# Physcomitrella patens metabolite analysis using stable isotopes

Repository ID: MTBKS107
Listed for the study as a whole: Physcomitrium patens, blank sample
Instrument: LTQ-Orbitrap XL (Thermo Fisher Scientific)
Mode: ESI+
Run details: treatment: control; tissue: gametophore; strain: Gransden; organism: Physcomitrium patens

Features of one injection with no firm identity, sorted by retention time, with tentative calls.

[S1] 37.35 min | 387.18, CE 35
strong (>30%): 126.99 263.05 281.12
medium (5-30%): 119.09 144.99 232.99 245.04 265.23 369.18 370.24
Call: Ion formula probably C22H27O6+. The call may need more than this one scan.

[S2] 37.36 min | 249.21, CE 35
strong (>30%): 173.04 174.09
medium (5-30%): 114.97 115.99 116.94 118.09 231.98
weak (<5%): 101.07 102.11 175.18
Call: Ion formula probably C13H29O4+. The call may need more than this one scan.

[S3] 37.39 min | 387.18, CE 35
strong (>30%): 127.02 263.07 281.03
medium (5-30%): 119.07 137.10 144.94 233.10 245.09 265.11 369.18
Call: Ion formula probably C22H27O6+. The call may need more than this one scan.

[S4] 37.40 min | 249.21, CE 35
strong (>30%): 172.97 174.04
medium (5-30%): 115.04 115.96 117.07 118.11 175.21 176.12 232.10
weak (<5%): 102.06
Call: Ion formula probably C13H29O4+. The call may need more than this one scan.

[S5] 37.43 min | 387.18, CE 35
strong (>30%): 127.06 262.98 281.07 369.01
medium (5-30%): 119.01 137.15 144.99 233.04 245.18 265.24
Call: Ion formula probably C22H27O6+. The call may need more than this one scan.

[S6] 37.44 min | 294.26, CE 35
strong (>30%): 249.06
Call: Ion formula probably C15H36NO4+. The call may need more than this one scan.

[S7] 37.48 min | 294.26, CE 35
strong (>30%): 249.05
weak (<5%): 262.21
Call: Ion formula probably C15H36NO4+. The call may need more than this one scan.

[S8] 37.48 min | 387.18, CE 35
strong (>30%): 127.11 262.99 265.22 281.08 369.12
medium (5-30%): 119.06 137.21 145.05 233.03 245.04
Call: Ion formula probably C22H27O6+. The call may need more than this one scan.

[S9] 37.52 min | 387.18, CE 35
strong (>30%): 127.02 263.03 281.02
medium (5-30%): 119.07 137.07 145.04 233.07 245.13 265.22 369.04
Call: Ion formula probably C22H27O6+. The call may need more than this one scan.

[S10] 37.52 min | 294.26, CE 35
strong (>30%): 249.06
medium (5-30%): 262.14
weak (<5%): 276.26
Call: Ion formula probably C15H36NO4+. The call may need more than this one scan.

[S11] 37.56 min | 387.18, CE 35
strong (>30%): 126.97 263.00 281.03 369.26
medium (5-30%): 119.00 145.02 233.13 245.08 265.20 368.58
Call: Ion formula probably C22H27O6+. The call may need more than this one scan.

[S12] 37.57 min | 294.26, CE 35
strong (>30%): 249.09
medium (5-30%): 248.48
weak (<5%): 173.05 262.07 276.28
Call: Ion formula probably C15H36NO4+. The call may need more than this one scan.

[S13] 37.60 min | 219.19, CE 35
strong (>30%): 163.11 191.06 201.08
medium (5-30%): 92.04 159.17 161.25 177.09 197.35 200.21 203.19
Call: Ion formula probably C12H28OP+. The call may need more than this one scan.

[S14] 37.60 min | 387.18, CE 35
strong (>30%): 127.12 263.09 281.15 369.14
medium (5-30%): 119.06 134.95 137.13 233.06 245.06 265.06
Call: Ion formula probably C22H27O6+. The call may need more than this one scan.

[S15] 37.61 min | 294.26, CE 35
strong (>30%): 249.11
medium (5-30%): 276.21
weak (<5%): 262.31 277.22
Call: Ion formula probably C15H36NO4+. The call may need more than this one scan.

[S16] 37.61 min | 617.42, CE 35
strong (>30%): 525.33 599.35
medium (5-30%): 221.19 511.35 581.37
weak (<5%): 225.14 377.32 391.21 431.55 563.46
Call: Ion formula probably C40H57O5+. The call may need more than this one scan.

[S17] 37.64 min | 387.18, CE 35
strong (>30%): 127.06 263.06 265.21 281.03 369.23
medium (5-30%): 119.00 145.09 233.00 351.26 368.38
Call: Ion formula probably C22H27O6+. The call may need more than this one scan.

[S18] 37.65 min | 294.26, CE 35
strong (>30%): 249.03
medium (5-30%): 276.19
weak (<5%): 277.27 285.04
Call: Ion formula probably C15H36NO4+. The call may need more than this one scan.

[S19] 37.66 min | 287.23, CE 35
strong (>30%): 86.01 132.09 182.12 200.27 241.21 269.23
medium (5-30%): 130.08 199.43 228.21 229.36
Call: Ion formula probably C15H31N2O3+. The call may need more than this one scan.

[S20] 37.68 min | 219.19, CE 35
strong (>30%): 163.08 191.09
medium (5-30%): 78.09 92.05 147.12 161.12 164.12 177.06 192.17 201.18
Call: Ion formula probably C12H28OP+. The call may need more than this one scan.

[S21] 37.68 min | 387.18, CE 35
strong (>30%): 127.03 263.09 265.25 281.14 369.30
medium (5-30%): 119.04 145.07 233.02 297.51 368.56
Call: Ion formula probably C22H27O6+. The call may need more than this one scan.

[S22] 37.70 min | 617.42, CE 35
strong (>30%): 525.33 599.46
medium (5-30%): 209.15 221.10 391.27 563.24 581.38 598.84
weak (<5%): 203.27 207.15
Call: Ion formula probably C40H57O5+. The call may need more than this one scan.

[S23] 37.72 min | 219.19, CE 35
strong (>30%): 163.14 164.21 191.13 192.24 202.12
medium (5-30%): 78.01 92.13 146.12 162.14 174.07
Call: Ion formula probably C12H28OP+. The call may need more than this one scan.

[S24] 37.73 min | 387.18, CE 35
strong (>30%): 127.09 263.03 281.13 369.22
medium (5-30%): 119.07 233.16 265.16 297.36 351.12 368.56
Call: Ion formula probably C22H27O6+. The call may need more than this one scan.

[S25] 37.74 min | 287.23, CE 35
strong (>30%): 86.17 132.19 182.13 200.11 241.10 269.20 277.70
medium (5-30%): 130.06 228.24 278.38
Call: Ion formula probably C15H31N2O3+. The call may need more than this one scan.

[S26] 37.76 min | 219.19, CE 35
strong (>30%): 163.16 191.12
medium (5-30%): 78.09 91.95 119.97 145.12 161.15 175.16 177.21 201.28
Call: Ion formula probably C12H28OP+. The call may need more than this one scan.

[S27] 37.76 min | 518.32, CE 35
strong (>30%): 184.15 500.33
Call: Composition C26H49NO7P+; not identified further. A better scan would help confirm this.

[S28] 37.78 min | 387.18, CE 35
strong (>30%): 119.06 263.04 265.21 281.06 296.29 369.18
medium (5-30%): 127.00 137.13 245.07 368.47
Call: Ion formula probably C22H27O6+. The call may need more than this one scan.

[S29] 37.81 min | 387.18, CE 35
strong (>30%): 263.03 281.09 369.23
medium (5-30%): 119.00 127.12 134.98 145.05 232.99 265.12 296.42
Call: Ion formula probably C22H27O6+. The call may need more than this one scan.

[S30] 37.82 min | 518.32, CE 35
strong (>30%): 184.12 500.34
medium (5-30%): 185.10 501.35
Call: Composition C26H49NO7P+; not identified further. A better scan would help confirm this.
